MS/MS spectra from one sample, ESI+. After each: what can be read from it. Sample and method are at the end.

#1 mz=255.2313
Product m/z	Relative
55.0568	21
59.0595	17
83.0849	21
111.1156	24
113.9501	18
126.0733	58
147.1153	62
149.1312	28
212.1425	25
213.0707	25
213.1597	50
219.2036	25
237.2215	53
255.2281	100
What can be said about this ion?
Precursor loses H2O to 237.2215. By mass alone: 83.0849 C6H11+. Eluted at 1.9 min.

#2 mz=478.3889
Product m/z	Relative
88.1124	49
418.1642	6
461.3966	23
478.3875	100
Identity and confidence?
Ion formula probably C29H52NO4+. Class: Steroids and steroid derivatives. Eluted at 5.1 min.
Annotated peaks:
- 88.1124: C5H14N+
- 478.3875: precursor

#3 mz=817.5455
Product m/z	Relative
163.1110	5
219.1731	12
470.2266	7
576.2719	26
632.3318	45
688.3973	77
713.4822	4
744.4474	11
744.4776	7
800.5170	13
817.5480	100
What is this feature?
Ion formula probably C48H73N4O7+. A better scan would help confirm this. Eluted at 5.0 min.
Annotated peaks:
- 163.1110: C11H15O+
- 470.2266: C25H32N3O6+
- 576.2719: C32H38N3O7+
- 632.3318: C36H46N3O7+
- 688.3973: C40H54N3O7+
- 800.5170: C48H70N3O7+
- 817.5480: precursor

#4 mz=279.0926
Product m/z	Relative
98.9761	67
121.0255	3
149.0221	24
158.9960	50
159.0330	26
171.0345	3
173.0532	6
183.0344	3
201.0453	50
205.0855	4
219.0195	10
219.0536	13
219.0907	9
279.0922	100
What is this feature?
Ion formula C18H16OP+; adduct and structure open. Much of the strong signal is not assigned to this ion. Eluted at 0.1 min.

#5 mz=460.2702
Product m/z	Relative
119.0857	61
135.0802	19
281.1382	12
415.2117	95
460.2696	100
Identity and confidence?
Ion formula probably C26H38NO6+. Eluted at 0.7 min.
Annotated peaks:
- 119.0857: C9H11+
- 135.0802: C9H11O+
- 281.1382: C15H21O5+
- 415.2117: C24H31O6+
- 460.2696: precursor

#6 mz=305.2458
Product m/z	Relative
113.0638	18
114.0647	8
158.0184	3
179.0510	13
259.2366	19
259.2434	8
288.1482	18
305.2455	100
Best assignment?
Ion formula probably C18H34NaO2+. Another ion of the same compound would help confirm this. Eluted at 2.4 min.

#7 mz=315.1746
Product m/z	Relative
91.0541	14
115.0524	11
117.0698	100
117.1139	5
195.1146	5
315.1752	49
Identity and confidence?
Ion formula probably C23H23O+. Eluted at 1.6 min.
Annotated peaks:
- 91.0541: C7H7+
- 117.0698: C9H9+
- 315.1752: precursor

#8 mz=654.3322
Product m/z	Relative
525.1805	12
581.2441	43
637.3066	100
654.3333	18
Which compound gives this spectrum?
Tentatively CC(C)(C)c1ccc(OP2(=O)OCC3(CO2)COP(=O)(Oc2ccc(C(C)(C)C)cc2C(C)(C)C)OC3)c(C(C)(C)C)c1 (C33H50O8P2, [M+NH4]+). Eluted at 2.5 min.
Annotated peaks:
- 525.1805: C25H35O8P2+
- 581.2441: C29H43O8P2+
- 637.3066: C33H51O8P2+
- 654.3333: precursor
Possible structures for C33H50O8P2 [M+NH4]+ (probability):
- CC(C)(C)c1ccc(OP2(=O)OCC3(CO2)COP(=O)(Oc2ccc(C(C)(C)C)cc2C(C)(C)C)OC3)c(C(C)(C)C)c1, p=0.63
- none of these, p=0.37

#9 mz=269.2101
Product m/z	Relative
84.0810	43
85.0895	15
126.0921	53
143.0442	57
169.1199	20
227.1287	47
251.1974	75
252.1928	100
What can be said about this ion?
Unknown. Eluted at 3.5 min.

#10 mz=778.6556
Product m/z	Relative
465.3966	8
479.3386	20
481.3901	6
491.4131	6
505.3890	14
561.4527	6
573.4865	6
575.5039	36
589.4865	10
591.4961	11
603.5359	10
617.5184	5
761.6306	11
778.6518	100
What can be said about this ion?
Ion formula probably C47H88NO7+. Eluted at 8.0 min.
Annotated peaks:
- 465.3966: C29H53O4+
- 479.3386: C28H47O6+
- 481.3901: C29H53O5+
- 491.4131: C31H55O4+
- 505.3890: C31H53O5+
- 561.4527: C35H61O5+
- 573.4865: C37H65O4+
- 575.5039: C37H67O4+
- 589.4865: C37H65O5+
- 591.4961: C37H67O5+
- 603.5359: C39H71O4+
- 617.5184: C39H69O5+
- 761.6306: C47H85O7+
- 778.6518: precursor

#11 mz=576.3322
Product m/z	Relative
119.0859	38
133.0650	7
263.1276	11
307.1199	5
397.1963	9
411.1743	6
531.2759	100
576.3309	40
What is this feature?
Precursor loses C2H7N to 531.2759. By mass alone: 119.0859 C9H11+. Eluted at 3.0 min.

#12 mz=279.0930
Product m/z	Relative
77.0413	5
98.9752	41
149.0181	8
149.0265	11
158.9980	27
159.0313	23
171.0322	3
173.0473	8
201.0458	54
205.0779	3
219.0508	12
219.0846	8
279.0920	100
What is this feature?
Likely Triphenylphosphine oxide, O=P(c1ccccc1)(c1ccccc1)c1ccccc1 or a close isomer (C18H15OP, [M+H]+). Eluted at 5.4 min.

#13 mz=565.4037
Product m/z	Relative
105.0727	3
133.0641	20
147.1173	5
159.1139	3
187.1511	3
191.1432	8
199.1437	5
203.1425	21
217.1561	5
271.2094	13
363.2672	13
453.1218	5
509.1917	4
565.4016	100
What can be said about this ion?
Tentatively Canthaxanthin (Euglenanone), CC(C=CC=C(C)C=CC1=C(C)C(=O)CCC1(C)C)=CC=CC=C(C)C=CC=C(C)C=CC1=C(C)C(=O)CCC1(C)C (C40H52O2, [M+H]+). Eluted at 5.4 min.
Annotated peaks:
- 133.0641: C9H9O+
- 147.1173: C11H15+
- 191.1432: C13H19O+
- 203.1425: C14H19O+
- 363.2672: C26H35O+
- 565.4016: precursor
Possible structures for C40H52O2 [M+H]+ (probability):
- Canthaxanthin (Euglenanone), CC(C=CC=C(C)C=CC1=C(C)C(=O)CCC1(C)C)=CC=CC=C(C)C=CC=C(C)C=CC1=C(C)C(=O)CCC1(C)C, p=0.56
- CC(C=CC=C(C)C=CC1=C(C)C(=O)CCC1(C)C)=CC=CC=C(C)C=CC=C(C)C=CC1=C(C)CCC(=O)C1(C)C, p=0.07
- 3-Hydroxy-3',4'-didehydro-beta,psi-caroten-4-one, CC(C)=CC=CC(C)=CC=CC(C)=CC=CC(C)=CC=CC=C(C)C=CC=C(C)C=CC1=C(C)C(=O)C(O)CC1(C)C, p=0.06
- CC(C=CC=C(C)C=CC1=C(C)C(=O)CCC1(C)C)=CC=CC=C(C)C=CC=C(C)CCC1=C(C)C(=O)C=CC1(C)C, p=0.06
- CC(C=CC=C(C)C=CC1=C(C)C(=O)CC(C)(C)C1)=CC=CC=C(C)C=CC=C(C)C=CC1=C(C)C(=O)CCC1(C)C, p=0.04
- none of these, p=0.21

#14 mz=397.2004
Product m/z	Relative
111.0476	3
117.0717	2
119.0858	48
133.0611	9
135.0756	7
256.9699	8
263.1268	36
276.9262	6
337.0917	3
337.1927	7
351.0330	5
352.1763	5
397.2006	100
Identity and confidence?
Ion formula C24H29O5+; adduct and structure open. A better scan would help confirm this. Eluted at 1.0 min.
Annotated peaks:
- 119.0858: C9H11+
- 263.1268: C15H19O4+
- 397.2006: precursor
Possible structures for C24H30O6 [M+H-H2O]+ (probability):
- Dimethyldibenzylidene sorbitol, Cc1ccc(C2OC3COC(c4ccc(C)c(C)c4)OC3C(C(O)CO)O2)cc1C, p=0.17
- Cc1ccc(C)c(C2OC3COC(c4cc(C)ccc4C)OC3C(C(O)CO)O2)c1, p=0.06
- none of these, p=0.77

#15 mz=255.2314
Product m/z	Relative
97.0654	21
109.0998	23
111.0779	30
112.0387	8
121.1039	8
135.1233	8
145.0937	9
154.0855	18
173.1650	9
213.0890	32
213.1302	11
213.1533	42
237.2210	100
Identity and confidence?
Precursor loses H2O to 237.2210. By mass alone: 97.0654 C6H9O+. Eluted at 1.7 min.

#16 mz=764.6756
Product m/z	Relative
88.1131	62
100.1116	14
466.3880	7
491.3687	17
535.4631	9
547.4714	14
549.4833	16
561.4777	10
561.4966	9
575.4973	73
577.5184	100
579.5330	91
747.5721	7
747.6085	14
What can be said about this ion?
Ion formula probably C47H90NO6+. Eluted at 8.6 min.
Annotated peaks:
- 466.3880: C28H52NO4+
- 547.4714: C35H63O4+
- 577.5184: C37H69O4+
- 579.5330: C37H71O4+

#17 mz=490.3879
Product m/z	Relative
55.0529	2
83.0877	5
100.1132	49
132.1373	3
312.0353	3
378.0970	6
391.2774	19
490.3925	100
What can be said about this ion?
Ion formula probably C30H52NO4+. A better scan would help confirm this. Eluted at 3.7 min.
Annotated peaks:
- 100.1132: C6H14N+
- 490.3925: precursor

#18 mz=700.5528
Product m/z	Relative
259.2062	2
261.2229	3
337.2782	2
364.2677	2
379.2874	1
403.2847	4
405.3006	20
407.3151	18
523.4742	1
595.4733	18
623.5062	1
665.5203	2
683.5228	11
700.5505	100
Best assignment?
Candidate ion formulas, none certain: C43H74NO6+ (94% of fragment height). Eluted at 7.5 min.

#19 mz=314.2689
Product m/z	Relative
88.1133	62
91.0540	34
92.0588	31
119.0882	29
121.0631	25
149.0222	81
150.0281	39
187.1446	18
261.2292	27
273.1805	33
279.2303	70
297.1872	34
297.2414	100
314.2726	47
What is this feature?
Ion formula probably C18H36NO3+. A better scan would help confirm this. Eluted at 1.4 min.

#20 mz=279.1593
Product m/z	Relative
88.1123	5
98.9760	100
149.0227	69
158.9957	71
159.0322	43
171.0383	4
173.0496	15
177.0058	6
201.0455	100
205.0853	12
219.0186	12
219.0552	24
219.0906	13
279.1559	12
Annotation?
Probably not a sample metabolite as such: calcium adduct ion, CaC10H27N2O4+. Eluted at 3.6 min.

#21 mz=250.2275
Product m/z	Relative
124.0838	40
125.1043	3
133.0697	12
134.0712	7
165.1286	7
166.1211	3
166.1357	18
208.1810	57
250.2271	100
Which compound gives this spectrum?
Ion formula probably C15H28N3+. A better scan would help confirm this. Eluted at 1.2 min.

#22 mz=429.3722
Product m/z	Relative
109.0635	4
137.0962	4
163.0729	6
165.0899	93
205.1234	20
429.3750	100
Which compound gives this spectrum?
Ion formula C29H49O2+; adduct and structure open. A better scan would help confirm this. Eluted at 5.1 min.

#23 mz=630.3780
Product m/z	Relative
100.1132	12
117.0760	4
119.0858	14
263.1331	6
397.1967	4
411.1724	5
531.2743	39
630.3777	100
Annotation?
By mass alone: 119.0858 C9H11+, 100.1132 C6H14N+. Eluted at 3.0 min.

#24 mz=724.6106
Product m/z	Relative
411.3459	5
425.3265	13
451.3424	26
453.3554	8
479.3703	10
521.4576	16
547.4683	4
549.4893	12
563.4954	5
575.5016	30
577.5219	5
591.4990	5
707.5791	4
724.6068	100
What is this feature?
Ion formula probably C43H82NO7+. Eluted at 7.8 min.
Annotated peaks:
- 411.3459: C25H47O4+
- 425.3265: C25H45O5+
- 451.3424: C27H47O5+
- 453.3554: C27H49O5+
- 479.3703: C29H51O5+
- 521.4576: C33H61O4+
- 549.4893: C35H65O4+
- 575.5016: C37H67O4+
- 577.5219: C37H69O4+
- 591.4990: C37H67O5+
- 707.5791: C43H79O7+
- 724.6068: precursor

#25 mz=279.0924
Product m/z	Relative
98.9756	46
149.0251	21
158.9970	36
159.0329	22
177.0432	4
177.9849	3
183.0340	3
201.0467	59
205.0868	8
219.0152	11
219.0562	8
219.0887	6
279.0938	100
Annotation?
Triphenylphosphine oxide, O=P(c1ccccc1)(c1ccccc1)c1ccccc1 or a close isomer (C18H15OP, [M+H]+). Eluted at 1.5 min.

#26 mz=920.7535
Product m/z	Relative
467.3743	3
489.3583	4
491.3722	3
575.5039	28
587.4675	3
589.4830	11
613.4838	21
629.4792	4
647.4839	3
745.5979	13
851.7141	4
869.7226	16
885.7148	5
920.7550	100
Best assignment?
Ion formula probably C55H102NO9+. Eluted at 8.4 min.
Annotated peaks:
- 467.3743: C28H51O5+
- 489.3583: C30H49O5+
- 491.3722: C30H51O5+
- 575.5039: C37H67O4+
- 587.4675: C37H63O5+
- 589.4830: C37H65O5+
- 745.5979: C46H81O7+
- 885.7148: C55H97O8+
- 920.7550: precursor

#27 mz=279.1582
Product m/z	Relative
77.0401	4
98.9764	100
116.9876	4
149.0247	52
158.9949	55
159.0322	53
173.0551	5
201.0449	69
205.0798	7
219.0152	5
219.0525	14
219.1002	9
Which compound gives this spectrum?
Probably not a sample metabolite as such: calcium adduct ion, CaC10H27N2O4+. Eluted at 2.5 min.

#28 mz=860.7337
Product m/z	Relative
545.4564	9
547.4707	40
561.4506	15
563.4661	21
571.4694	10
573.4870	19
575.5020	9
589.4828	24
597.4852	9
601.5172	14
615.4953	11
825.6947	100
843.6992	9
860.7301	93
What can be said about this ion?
Ion formula probably C53H98NO7+. Eluted at 8.6 min.
Annotated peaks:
- 545.4564: C35H61O4+
- 547.4707: C35H63O4+
- 561.4506: C35H61O5+
- 563.4661: C35H63O5+
- 571.4694: C37H63O4+
- 573.4870: C37H65O4+
- 575.5020: C37H67O4+
- 589.4828: C37H65O5+
- 601.5172: C39H69O4+
- 615.4953: C39H67O5+
- 825.6947: C53H93O6+
- 860.7301: precursor

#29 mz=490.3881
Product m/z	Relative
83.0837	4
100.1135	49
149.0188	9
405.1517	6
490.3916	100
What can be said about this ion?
Ion formula probably C30H52NO4+. A better scan would help confirm this. Eluted at 4.0 min.

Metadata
Species: Homo sapiens
Method: positive ion mode
Time: 7 days
Material: white adipose tissue
Dose: 1 uM
Title: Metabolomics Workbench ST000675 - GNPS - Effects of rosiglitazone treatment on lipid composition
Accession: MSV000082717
